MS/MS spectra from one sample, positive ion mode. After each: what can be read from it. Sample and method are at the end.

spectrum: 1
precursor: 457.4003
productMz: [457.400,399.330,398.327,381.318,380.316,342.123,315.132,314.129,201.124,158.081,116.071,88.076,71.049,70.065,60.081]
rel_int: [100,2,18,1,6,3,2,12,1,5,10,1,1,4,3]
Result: Precursor loses C3H9N to 398.327. Small ions: 158.081 C7H12NO3+, 116.071 C5H10NO2+, 71.049 C4H7O+, 70.065 C4H8N+, 60.081 C3H10N+. Formula: undetermined. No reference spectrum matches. RT 694 s.

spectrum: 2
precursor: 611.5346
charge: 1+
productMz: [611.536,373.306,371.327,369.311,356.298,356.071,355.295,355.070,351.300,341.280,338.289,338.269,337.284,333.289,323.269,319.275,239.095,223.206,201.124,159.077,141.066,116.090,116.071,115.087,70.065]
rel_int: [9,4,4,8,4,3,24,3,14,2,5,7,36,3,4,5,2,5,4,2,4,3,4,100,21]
ann: ["C36H71N2O5+ (precursor)","C20H41N2O4+","C21H43N2O3+","C21H41N2O3+",null,null,"C20H39N2O3+",null,"C21H39N2O2+",null,null,"C20H36NO3+","C20H37N2O2+",null,null,"C20H35N2O+",null,"C15H27O+",null,null,"C6H9N2O2+",null,null,"C5H11N2O+","C4H8N+"]
Result: Likely formula C36H70N2O5 ([M+H]+, ion C36H71N2O5+). Likely class: Carboxylic acids and derivatives. (p = 0.99). RT 696 s.
Possible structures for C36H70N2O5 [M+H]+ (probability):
- 0.09 CCCCCCCCCCCCCCCC(=O)OC(CCCCCCC)CCCCCCC(=O)NC(CCCN)C(=O)O
- 0.04 CCCCCCCCCCCCCC(CC(=O)NC(CCCN)C(=O)O)OC(=O)CCCCCCCCCCCC(C)C (in silico)
- 0.87 not listed

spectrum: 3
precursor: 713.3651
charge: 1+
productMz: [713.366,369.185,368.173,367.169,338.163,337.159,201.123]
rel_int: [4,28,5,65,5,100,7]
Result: Formula: undetermined. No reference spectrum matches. RT 696 s.

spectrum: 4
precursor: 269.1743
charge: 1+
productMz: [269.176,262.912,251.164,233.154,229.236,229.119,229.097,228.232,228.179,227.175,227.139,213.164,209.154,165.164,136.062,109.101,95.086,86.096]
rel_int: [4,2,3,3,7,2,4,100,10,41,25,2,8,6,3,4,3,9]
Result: Small ions: 165.164 C12H21+, 86.096 C5H12N+. Formula: undetermined. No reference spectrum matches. RT 702 s.

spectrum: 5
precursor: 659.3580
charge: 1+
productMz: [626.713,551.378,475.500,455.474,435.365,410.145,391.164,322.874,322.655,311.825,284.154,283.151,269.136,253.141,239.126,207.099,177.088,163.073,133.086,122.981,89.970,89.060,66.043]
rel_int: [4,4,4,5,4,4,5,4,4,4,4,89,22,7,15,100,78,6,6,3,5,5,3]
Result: Small ions: 133.086 C6H13O3+. Formula candidates: C35H56NaO8S+ (score 0.19, explains 76%). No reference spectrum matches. RT 703 s.

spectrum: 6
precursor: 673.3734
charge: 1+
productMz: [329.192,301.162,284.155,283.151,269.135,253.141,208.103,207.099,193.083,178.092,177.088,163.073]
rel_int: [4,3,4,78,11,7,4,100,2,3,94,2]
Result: Formula: undetermined. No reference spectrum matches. RT 704 s.

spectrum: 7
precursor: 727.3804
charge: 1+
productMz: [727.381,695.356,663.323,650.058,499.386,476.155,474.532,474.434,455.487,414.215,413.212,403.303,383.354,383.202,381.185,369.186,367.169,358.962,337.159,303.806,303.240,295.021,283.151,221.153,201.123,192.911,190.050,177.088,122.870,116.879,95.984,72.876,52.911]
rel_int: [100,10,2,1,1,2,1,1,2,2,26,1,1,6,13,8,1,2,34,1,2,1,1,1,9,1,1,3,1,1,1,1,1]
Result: Precursor loses CH4O to 695.356. Formula candidates: C34H60N2NaO11S+ (score 0.18, explains 91%). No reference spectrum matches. RT 704 s.

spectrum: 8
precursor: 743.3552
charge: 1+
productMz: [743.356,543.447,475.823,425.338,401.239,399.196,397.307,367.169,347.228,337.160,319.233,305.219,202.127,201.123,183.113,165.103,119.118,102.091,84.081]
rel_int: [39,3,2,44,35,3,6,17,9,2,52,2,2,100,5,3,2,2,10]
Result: Small ions: 84.081 C5H10N+. Formula candidates: C30H55N4O17+ (score 0.42, explains 90%). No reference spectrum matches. RT 708 s.

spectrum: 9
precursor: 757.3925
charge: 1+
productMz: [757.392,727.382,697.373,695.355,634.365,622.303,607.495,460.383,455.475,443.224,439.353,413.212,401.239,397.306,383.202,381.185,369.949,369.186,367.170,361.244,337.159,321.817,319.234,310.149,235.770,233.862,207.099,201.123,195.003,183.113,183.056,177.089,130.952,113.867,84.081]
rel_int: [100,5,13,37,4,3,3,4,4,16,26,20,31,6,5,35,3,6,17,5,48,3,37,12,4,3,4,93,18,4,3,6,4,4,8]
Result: Precursor loses C2H4O2 to 697.373. Small ions: 84.081 C5H10N+. Formula: undetermined. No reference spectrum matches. RT 711 s.

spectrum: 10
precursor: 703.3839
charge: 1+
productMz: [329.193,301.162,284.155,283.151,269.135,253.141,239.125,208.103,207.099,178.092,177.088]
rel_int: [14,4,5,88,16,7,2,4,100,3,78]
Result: Formula: undetermined. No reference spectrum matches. RT 712 s.

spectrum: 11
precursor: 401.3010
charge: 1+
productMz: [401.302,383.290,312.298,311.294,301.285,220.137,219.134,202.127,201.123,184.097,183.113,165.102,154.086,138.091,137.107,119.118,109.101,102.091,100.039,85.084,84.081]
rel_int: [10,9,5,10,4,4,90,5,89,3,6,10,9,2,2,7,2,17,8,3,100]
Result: Formula candidates: C21H41N2O5+ (score 0.90, explains 88%). The first would be C21H40N2O5 as [M+H]+. Under C21H41N2O5+: assigned ions: 383.290 C21H39N2O4+, 311.294 C20H39O2+, 219.134 C9H19N2O4+, 201.123 C9H17N2O3+, 183.113 C9H15N2O2+, 165.102 C9H13N2O+, 154.086 C8H12NO2+, 119.118 C5H15N2O+, 102.091 C5H12NO+, 100.039 C4H6NO2+, 84.081 C5H10N+. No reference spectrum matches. RT 714 s.

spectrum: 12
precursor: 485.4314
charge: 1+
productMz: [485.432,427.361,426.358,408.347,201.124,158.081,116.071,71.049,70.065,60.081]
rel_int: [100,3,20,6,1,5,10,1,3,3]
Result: Precursor loses C3H9N to 426.358. Formula candidates: C28H57N2O4+ (score 0.60, explains 91%). The first would be C28H56N2O4 as [M+H]+. Under C28H57N2O4+: peaks explained: 426.358 C25H48NO4+, 408.347 C25H46NO3+, 158.081 C7H12NO3+, 116.071 C5H10NO2+, 70.065 C4H8N+, 60.081 C3H10N+. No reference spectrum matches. RT 723 s.

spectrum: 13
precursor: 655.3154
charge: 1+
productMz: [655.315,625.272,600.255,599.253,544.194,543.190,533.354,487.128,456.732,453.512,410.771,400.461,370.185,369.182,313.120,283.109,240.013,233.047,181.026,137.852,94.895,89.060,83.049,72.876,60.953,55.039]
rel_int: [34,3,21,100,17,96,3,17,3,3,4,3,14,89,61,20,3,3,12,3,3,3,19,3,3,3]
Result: Precursor loses C4H8 to 599.253. Small ions: 83.049 C5H7O+. Formula: undetermined. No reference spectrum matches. RT 723 s.

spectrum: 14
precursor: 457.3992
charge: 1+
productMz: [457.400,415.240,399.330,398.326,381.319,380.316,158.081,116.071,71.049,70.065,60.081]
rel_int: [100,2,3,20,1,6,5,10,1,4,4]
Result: Precursor loses C3H9N to 398.326. Formula candidates: C26H53N2O4+ (score 0.73, explains 81%). The first would be C26H52N2O4 as [M+H]+. Under C26H53N2O4+: fragment formulas: 398.326 C23H44NO4+, 380.316 C23H42NO3+, 158.081 C7H12NO3+, 116.071 C5H10NO2+, 70.065 C4H8N+, 60.081 C3H10N+. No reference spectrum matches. RT 738 s.

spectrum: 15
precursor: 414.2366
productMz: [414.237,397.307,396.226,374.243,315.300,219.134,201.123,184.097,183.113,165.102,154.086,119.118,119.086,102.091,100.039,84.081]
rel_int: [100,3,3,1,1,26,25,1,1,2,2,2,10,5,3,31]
ann: ["C21H33N3NaO4+ (precursor)",null,"C21H31N3NaO3+ loss of H2O",null,null,"C9H19N2O4+","C9H17N2O3+",null,null,"C9H13N2O+","C8H12NO2+","C5H15N2O+","C9H11+","C5H12NO+","C4H6NO2+","C5H10N+"]
Result: Tentative composition C21H33N3NaO4+. Another ion of the same compound would help confirm this. (p = 0.70). RT 740 s.

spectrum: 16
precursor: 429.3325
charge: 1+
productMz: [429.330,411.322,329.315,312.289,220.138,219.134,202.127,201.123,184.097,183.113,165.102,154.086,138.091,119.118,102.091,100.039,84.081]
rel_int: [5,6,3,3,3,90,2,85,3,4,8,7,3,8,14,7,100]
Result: Formula candidates: C23H45N2O5+ (score 0.88, explains 91%). The first would be C23H44N2O5 as [M+H]+. Under C23H45N2O5+: main product ions: 411.322 C23H43N2O4+, 219.134 C9H19N2O4+, 201.123 C9H17N2O3+, 165.102 C9H13N2O+, 154.086 C8H12NO2+, 119.118 C5H15N2O+, 102.091 C5H12NO+, 100.039 C4H6NO2+, 84.081 C5H10N+. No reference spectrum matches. RT 776 s.

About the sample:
Organism or sample type: Micromonospora chokoriensis
MS platform: Q Exactive
Preparation in this study: Bligh and Dyer liquid-liquid extraction of agar-grown cultures; dried lower layer reconstituted in methanol; LC-MS/MS on Q Exactive.
Sample metadata: medium: A1 agar; extract: Bligh and Dyer extraction, lower layer, methanol reconstituted; method: Q Exactive
Project: Micromonospora DesFerrioxamines
